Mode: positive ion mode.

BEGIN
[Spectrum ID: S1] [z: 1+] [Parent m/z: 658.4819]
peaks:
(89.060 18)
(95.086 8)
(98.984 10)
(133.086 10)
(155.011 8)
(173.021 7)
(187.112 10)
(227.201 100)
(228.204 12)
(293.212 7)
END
By mass alone: 95.086 C7H11+, 89.060 C4H9O2+. Often a marker: 89.060 (polyethylene glycol unit); isomers are possible. Ranked ion formulas (unconfirmed): C36H69NO7P+, score 0.40. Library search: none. Eluted at 5.3 min.

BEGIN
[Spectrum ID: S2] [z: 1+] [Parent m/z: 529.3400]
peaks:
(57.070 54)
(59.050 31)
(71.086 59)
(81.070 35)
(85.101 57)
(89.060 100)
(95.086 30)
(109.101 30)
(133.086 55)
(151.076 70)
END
By mass alone: 109.101 C8H13+, 95.086 C7H11+, 89.060 C4H9O2+, 85.101 C6H13+, 81.070 C6H9+, 71.086 C5H11+, 59.050 C3H7O+, 57.070 C4H9+. Often a marker: 89.060 (polyethylene glycol unit); isomers are possible. Ranked ion formulas (unconfirmed): C27H50N2O6P+, score 0.13. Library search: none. Eluted at 5.3 min.

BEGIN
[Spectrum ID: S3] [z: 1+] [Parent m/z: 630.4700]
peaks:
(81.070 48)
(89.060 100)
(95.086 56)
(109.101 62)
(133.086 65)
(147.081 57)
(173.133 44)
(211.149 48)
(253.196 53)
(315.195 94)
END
By mass alone: 173.133 C13H17+, 109.101 C8H13+, 95.086 C7H11+, 89.060 C4H9O2+, 81.070 C6H9+. Often a marker: 89.060 (polyethylene glycol unit); isomers are possible. Formula: undetermined. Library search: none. Eluted at 5.3 min.

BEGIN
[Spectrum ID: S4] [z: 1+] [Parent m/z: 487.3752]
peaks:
(57.070 3) [C4H9+]
(81.070 5) [C6H9+]
(95.086 6) [C7H11+]
(107.086 3) [C8H11+]
(109.101 6) [C8H13+]
(121.102 3) [C9H13+]
(187.112 7) [C13H15O+]
(313.274 4) [C19H37O3+]
(314.277 15)
(487.376 100) [C31H51O4+ (precursor)]
END
Tentative composition C31H51O4+. A better scan would help confirm this. Estimated probability 0.72. Eluted at 5.3 min.

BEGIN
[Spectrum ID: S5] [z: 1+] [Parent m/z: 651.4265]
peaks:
(81.070 9) [C6H9+]
(109.101 8) [C8H13+]
(149.096 100) [C10H13O+]
(150.100 10)
(243.138 7) [C16H19O2+]
(245.154 29) [C16H21O2+]
(261.148 11) [C16H21O3+]
(263.163 12) [C16H23O3+]
(299.200 7) [C20H27O2+]
(353.232 9) [C20H33O5+]
END
Tentative composition C40H59O7+. Another ion of the same compound would help confirm this. Estimated probability 0.53. Eluted at 5.4 min.

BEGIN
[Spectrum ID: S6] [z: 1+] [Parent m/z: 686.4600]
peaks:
(149.096 100) [C10H13O+]
(165.091 61) [C10H13O2+]
(180.102 15) [C10H14NO2+]
(245.154 30) [C16H21O2+]
(261.149 75) [C16H21O3+]
(263.164 32) [C16H23O3+]
(279.159 22) [C16H23O4+]
(353.249 33) [C24H33O2+]
(371.184 18) [C22H27O5+]
(373.201 15) [C22H29O5+]
END
Tentative composition C40H64NO8+. A better scan would help confirm this. Estimated probability 0.62. Eluted at 5.4 min.

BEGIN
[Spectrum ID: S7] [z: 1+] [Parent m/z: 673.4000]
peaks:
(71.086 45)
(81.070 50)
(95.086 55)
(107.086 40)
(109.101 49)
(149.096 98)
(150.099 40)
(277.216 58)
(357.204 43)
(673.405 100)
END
By mass alone: 109.101 C8H13+, 107.086 C8H11+, 95.086 C7H11+, 81.070 C6H9+, 71.086 C5H11+. Formula: undetermined. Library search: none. Eluted at 5.4 min.

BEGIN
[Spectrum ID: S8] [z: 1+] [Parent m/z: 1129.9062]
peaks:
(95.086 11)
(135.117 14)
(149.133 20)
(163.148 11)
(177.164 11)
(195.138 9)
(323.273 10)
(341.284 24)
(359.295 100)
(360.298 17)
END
By mass alone: 163.148 C12H19+, 149.133 C11H17+, 135.117 C10H15+, 95.086 C7H11+. Formula: undetermined. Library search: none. Eluted at 5.4 min.

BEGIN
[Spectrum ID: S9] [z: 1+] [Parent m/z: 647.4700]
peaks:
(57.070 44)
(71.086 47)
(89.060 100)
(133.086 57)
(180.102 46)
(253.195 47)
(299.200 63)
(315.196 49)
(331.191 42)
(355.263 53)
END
By mass alone: 89.060 C4H9O2+, 71.086 C5H11+, 57.070 C4H9+. Often a marker: 89.060 (polyethylene glycol unit); isomers are possible. Formula: undetermined. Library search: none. Eluted at 5.4 min.

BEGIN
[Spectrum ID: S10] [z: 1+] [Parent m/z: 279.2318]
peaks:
(57.070 36) [C4H9+]
(67.055 40) [C5H7+]
(69.070 47) [C5H9+]
(81.070 63) [C6H9+]
(93.070 35) [C7H9+]
(95.086 62) [C7H11+]
(109.101 38) [C8H13+]
(149.024 100)
(153.128 40) [C10H17O+]
(279.232 56) [C18H31O2+ (precursor)]
END
The ion is C18H31O2+. Likely class: Fatty Acyls. Estimated probability 1.00. Eluted at 5.4 min.

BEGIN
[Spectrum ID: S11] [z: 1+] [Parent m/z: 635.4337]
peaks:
(71.086 13) [C5H11+]
(81.070 17) [C6H9+]
(89.060 29) [C4H9O2+]
(109.101 12) [C8H13+]
(133.086 16) [C6H13O3+]
(133.101 11) [C10H13+]
(149.096 100) [C10H13O+]
(263.165 13) [C16H23O3+]
(355.264 16)
(373.273 15)
END
Tentative composition C31H64NaO11+. Another ion of the same compound would help confirm this. Estimated probability 0.61. Eluted at 5.4 min.

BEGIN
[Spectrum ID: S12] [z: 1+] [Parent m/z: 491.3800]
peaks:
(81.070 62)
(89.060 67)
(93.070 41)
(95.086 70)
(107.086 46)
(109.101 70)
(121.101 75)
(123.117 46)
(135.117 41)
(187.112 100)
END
By mass alone: 135.117 C10H15+, 123.117 C9H15+, 121.101 C9H13+, 109.101 C8H13+, 107.086 C8H11+, 95.086 C7H11+, 93.070 C7H9+, 89.060 C4H9O2+, 81.070 C6H9+. Often a marker: 89.060 (polyethylene glycol unit); isomers are possible. Ranked ion formulas (unconfirmed): C24H51N4O6+, score 0.25. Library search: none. Eluted at 5.4 min.

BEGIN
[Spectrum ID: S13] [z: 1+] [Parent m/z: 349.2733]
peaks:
(69.070 4) [C5H9+]
(81.070 5) [C6H9+]
(95.086 5) [C7H11+]
(107.086 4) [C8H11+]
(123.081 22) [C8H11O+]
(179.143 44) [C12H19O+]
(180.147 5)
(293.211 17) [C18H29O3+ loss of C4H8]
(331.263 5) [C22H35O2+ loss of H2O]
(349.274 100) [C22H37O3+ (precursor)]
END
Tentatively 12,15-Epoxy-13,14-dimethyleicosa-10,12,14-trienoic acid, CCCCCc1oc(C=CCCCCCCCCC(=O)O)c(C)c1C or a related isomer (C22H36O3, [M+H]+). Estimated probability 0.52. Eluted at 5.4 min.
Chance of each structure for C22H36O3 [M+H]+: 12,15-Epoxy-13,14-dimethyleicosa-10,12,14-trienoic acid, CCCCCc1oc(C=CCCCCCCCCC(=O)O)c(C)c1C 0.52; something else 0.48

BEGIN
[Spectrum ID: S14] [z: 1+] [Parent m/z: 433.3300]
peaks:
(69.070 44) [C5H9+]
(71.086 33) [C5H11+]
(81.070 42) [C6H9+]
(83.086 44) [C6H11+]
(95.086 59) [C7H11+]
(97.101 47) [C7H13+]
(109.101 48) [C8H13+]
(179.071 100) [C10H11O3+]
(397.310 39) [C27H41O2+ loss of 2 H2O]
(415.362 75)
END
The ion is C27H45O4+. A better scan would help confirm this. Estimated probability 0.94. Eluted at 5.4 min.

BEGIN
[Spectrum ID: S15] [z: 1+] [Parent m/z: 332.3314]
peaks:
(58.066 20) [C3H8N+]
(91.054 51) [C7H7+]
(92.058 3)
(95.086 2) [C7H11+]
(135.117 2) [C10H15+]
(149.096 28)
(150.100 4)
(240.269 27) [C16H34N+ loss of C7H8]
(241.272 4)
(332.331 100) [C23H42N+ (precursor)]
END
Likely Benzyl-dimethyl-tetradecylammonium, CCCCCCCCCCCCCC[N+](C)(C)Cc1ccccc1 or a close isomer (C23H42N, [M]+). Likely class: Benzene and substituted derivatives. Estimated probability 0.77. Eluted at 5.4 min.
Chance of each structure for C23H42N [M]+: Benzyl-dimethyl-tetradecylammonium, CCCCCCCCCCCCCC[N+](C)(C)Cc1ccccc1 0.77; something else 0.23

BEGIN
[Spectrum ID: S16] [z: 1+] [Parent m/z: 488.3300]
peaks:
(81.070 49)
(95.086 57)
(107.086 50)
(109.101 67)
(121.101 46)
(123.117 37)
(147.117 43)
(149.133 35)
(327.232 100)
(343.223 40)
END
By mass alone: 149.133 C11H17+, 147.117 C11H15+, 123.117 C9H15+, 121.101 C9H13+, 109.101 C8H13+, 107.086 C8H11+, 95.086 C7H11+, 81.070 C6H9+. Ranked ion formulas (unconfirmed): C28H46N3O2S+, score 0.12. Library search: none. Eluted at 5.5 min.

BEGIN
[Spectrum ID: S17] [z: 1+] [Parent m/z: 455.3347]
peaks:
(81.070 5) [C6H9+]
(95.086 5) [C7H11+]
(107.085 4) [C8H11+]
(109.101 5) [C8H13+]
(115.037 36) [C3H8NaO3+]
(121.101 4) [C9H13+]
(123.117 4) [C9H15+]
(303.193 4)
(437.300 8)
(455.335 100) [C24H48NaO6+ (precursor)]
END
Tentative composition C24H48NaO6+. A better scan would help confirm this. Estimated probability 0.72. Eluted at 5.5 min.

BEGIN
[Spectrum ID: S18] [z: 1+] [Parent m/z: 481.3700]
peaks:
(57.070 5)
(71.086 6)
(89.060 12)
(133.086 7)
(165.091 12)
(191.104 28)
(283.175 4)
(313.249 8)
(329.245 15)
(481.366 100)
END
By mass alone: 89.060 C4H9O2+, 71.086 C5H11+, 57.070 C4H9+. Often a marker: 89.060 (polyethylene glycol unit); isomers are possible. Formula: undetermined. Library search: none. Eluted at 5.5 min.

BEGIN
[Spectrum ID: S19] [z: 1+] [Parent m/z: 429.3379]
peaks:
(81.070 38) [C6H9+]
(95.086 49) [C7H11+]
(107.086 52) [C8H11+]
(109.101 51) [C8H13+]
(149.096 100) [C10H13O+]
(151.076 94) [C9H11O2+]
(177.091 37) [C11H13O2+]
(187.112 33) [C13H15O+]
(191.107 39) [C12H15O2+]
(411.327 34) [C28H43O2+ loss of H2O]
END
The ion is C28H45O3+. A better scan would help confirm this. Estimated probability 0.93. Eluted at 5.5 min.

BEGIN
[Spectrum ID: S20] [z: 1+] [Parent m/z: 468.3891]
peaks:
(57.070 28) [C4H9+]
(70.066 31)
(71.086 28) [C5H11+]
(85.101 17) [C6H13+]
(89.060 100)
(98.984 26)
(133.086 53)
(155.011 64)
(177.112 15)
(283.175 16) [C12H27O7+]
END
Tentative composition C24H54NO7+. A better scan would help confirm this. Estimated probability 0.82. Eluted at 5.5 min.

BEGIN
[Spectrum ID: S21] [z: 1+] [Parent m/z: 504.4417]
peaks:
(69.070 51) [C5H9+]
(81.070 100) [C6H9+]
(93.070 72) [C7H9+]
(95.086 97) [C7H11+]
(107.086 80) [C8H11+]
(109.101 97) [C8H13+]
(119.086 47) [C9H11+]
(121.101 72) [C9H13+]
(135.117 65) [C10H15+]
(147.117 54) [C11H15+]
END
Ion C32H58NO3+, likely [M+NH4]+ of C32H54O3; structure open. Estimated probability 0.80. Eluted at 5.5 min.

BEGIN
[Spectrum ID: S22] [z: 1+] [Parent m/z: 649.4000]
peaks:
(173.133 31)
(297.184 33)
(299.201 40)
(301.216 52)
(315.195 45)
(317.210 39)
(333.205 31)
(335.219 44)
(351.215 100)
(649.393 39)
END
By mass alone: 173.133 C13H17+. Formula: undetermined. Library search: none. Eluted at 5.5 min.

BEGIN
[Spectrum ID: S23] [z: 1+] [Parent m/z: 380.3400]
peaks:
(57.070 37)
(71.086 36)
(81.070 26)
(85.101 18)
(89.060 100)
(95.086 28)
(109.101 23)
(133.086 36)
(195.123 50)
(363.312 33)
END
Precursor loses NH3 to 363.312. By mass alone: 109.101 C8H13+, 95.086 C7H11+, 89.060 C4H9O2+, 85.101 C6H13+, 81.070 C6H9+, 71.086 C5H11+, 57.070 C4H9+. Often a marker: 89.060 (polyethylene glycol unit); isomers are possible. Formula: undetermined. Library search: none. Eluted at 5.5 min.

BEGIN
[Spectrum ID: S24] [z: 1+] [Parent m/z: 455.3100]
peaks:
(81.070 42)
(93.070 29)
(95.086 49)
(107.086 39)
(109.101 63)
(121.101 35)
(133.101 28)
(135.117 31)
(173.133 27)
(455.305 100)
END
By mass alone: 173.133 C13H17+, 135.117 C10H15+, 133.101 C10H13+, 121.101 C9H13+, 109.101 C8H13+, 107.086 C8H11+, 95.086 C7H11+, 93.070 C7H9+, 81.070 C6H9+. Ranked ion formulas (unconfirmed): C24H43N2O6+, score 0.15. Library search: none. Eluted at 5.5 min.

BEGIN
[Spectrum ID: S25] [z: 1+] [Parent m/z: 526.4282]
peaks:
(57.070 28) [C4H9+]
(71.086 27) [C5H11+]
(73.029 8) [C3H5O2+]
(85.101 17) [C6H13+]
(89.060 100)
(109.101 7) [C8H13+]
(133.086 62)
(177.112 18)
(227.107 13)
(327.202 18) [C14H31O8+]
END
Tentatively CCCCCCCCCCCCCOCCOCCOCCOCCOCCOCCOCCO or a related isomer (C27H56O8, [M+NH4]+). Likely class: Organooxygen compounds. Estimated probability 0.67. Eluted at 5.5 min.
Chance of each structure for C27H56O8 [M+NH4]+: CCCCCCCCCCCCCOCCOCCOCCOCCOCCOCCOCCO 0.67; CC(C)CCCCCCCCCCOCCOCCOCCOCCOCCOCCOCCO 0.04; something else 0.29

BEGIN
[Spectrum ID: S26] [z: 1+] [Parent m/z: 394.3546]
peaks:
(57.070 36) [C4H9+]
(71.086 38) [C5H11+]
(73.029 13) [C3H5O2+]
(85.101 25) [C6H13+]
(89.060 100)
(133.086 48)
(151.097 9) [C6H15O4+]
(177.113 10)
(195.123 88) [C8H19O5+]
(377.327 18) [C21H45O5+ loss of NH3]
END
Ion C21H48NO5+, likely [M+NH4]+ of C21H44O5; structure open. Likely class: Organooxygen compounds. Estimated probability 0.86. Eluted at 5.5 min.
Chance of each structure for C21H44O5 [M+NH4]+: 2-[2-[2-(2-tridecoxyethoxy)ethoxy]ethoxy]ethanol, CCCCCCCCCCCCCOCCOCCOCCOCCO 0.30; something else 0.70

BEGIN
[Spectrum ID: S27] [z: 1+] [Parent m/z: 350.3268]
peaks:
(57.070 36) [C4H9+]
(71.086 37) [C5H11+]
(73.029 10) [C3H5O2+]
(85.101 23) [C6H13+]
(89.060 83)
(107.070 4) [C4H11O3+]
(133.086 16)
(151.097 100) [C6H15O4+]
(152.100 5)
(333.301 7) [C19H41O4+ loss of NH3]
END
Tentatively 2-[2-(2-tridecoxyethoxy)ethoxy]ethanol, CCCCCCCCCCCCCOCCOCCOCCO or a related isomer (C19H40O4, [M+NH4]+). Likely class: Organooxygen compounds. Estimated probability 0.59. Eluted at 5.5 min.
Chance of each structure for C19H40O4 [M+NH4]+: 2-[2-(2-tridecoxyethoxy)ethoxy]ethanol, CCCCCCCCCCCCCOCCOCCOCCO 0.59; 2-[2-[2-(11-methyldodecoxy)ethoxy]ethoxy]ethanol, CC(C)CCCCCCCCCCOCCOCCOCCO 0.07; something else 0.34

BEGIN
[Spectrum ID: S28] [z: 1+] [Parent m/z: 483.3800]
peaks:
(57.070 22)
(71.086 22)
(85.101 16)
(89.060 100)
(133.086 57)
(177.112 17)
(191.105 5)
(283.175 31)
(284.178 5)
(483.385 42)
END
By mass alone: 89.060 C4H9O2+, 85.101 C6H13+, 71.086 C5H11+, 57.070 C4H9+. Often a marker: 89.060 (polyethylene glycol unit); isomers are possible. Formula: undetermined. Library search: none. Eluted at 5.5 min.

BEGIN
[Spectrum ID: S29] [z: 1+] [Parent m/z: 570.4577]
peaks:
(57.070 18) [C4H9+]
(71.086 20) [C5H11+]
(81.070 6) [C6H9+]
(85.101 13) [C6H13+]
(87.044 5) [C4H7O2+]
(89.060 100) [C4H9O2+]
(101.071 6)
(133.086 62) [C6H13O3+]
(177.112 19) [C8H17O4+]
(371.228 13) [C16H35O9+]
END
Tentatively CCCCCCCCCCCCCOCCOCCOCCOCCOCCOCCOCCOCCO or a related isomer (C29H60O9, [M+NH4]+). Likely class: Organooxygen compounds. Estimated probability 0.52. Eluted at 5.6 min.
Chance of each structure for C29H60O9 [M+NH4]+: CCCCCCCCCCCCCOCCOCCOCCOCCOCCOCCOCCOCCO 0.52; CC(C)CCCCCCCCCCOCCOCCOCCOCCOCCOCCOCCOCCO 0.05; CCCCCCCCCCCC(C)OCCOCCOCCOCCOCCOCCOCCOCCO 0.04; something else 0.39

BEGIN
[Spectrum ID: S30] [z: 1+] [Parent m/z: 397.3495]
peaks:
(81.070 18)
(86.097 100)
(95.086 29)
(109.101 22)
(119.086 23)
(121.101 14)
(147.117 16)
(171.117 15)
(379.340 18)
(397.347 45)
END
Precursor loses H2O to 379.340. By mass alone: 171.117 C13H15+, 147.117 C11H15+, 121.101 C9H13+, 119.086 C9H11+, 109.101 C8H13+, 95.086 C7H11+, 86.097 C5H12N+, 81.070 C6H9+. Often a marker: 86.097 (leucine or isoleucine immonium); isomers are possible. Formula: undetermined. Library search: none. Eluted at 5.6 min.

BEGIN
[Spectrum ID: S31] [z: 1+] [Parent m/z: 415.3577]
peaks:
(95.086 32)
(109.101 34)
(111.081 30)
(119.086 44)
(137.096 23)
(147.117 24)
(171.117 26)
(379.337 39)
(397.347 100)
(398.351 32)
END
Precursor loses H2O to 397.347, 2 H2O to 379.337. By mass alone: 171.117 C13H15+, 147.117 C11H15+, 119.086 C9H11+, 109.101 C8H13+, 95.086 C7H11+. Formula: undetermined. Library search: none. Eluted at 5.6 min.

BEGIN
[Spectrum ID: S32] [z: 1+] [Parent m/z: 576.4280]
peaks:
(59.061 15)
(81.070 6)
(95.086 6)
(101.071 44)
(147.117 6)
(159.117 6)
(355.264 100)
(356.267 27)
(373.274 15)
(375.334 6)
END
By mass alone: 159.117 C12H15+, 147.117 C11H15+, 101.071 C4H9N2O+, 95.086 C7H11+, 81.070 C6H9+, 59.061 C2H7N2+. Formula: undetermined. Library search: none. Eluted at 5.6 min.

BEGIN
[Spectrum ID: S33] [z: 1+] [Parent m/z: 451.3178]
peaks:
(69.070 29) [C5H9+]
(81.070 39) [C6H9+]
(95.086 31) [C7H11+]
(97.065 35) [C6H9O+]
(109.101 62) [C8H13+]
(123.117 35) [C9H15+]
(125.060 95) [C7H9O2+]
(143.070 96) [C7H11O3+]
(171.081 29) [C12H11O+]
(451.320 100) [C30H43O3+ (precursor)]
END
Tentative composition C30H43O3+. A better scan would help confirm this. Estimated probability 0.88. Eluted at 5.6 min.

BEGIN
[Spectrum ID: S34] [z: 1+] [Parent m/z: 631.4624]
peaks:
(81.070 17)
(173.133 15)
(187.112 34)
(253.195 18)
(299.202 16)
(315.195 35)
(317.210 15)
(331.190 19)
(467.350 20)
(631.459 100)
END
By mass alone: 173.133 C13H17+, 81.070 C6H9+. Formula: undetermined. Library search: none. Eluted at 5.6 min.

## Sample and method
Species: Rattus norvegicus
Instrument: Q Exactive
Preparation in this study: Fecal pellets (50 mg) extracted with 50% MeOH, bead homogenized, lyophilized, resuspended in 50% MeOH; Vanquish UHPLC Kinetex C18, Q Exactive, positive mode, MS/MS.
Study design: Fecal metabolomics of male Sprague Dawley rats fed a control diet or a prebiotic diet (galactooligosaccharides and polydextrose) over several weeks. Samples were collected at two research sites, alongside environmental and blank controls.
Sample metadata: material: feces
Project: ONR RatStudy
MassIVE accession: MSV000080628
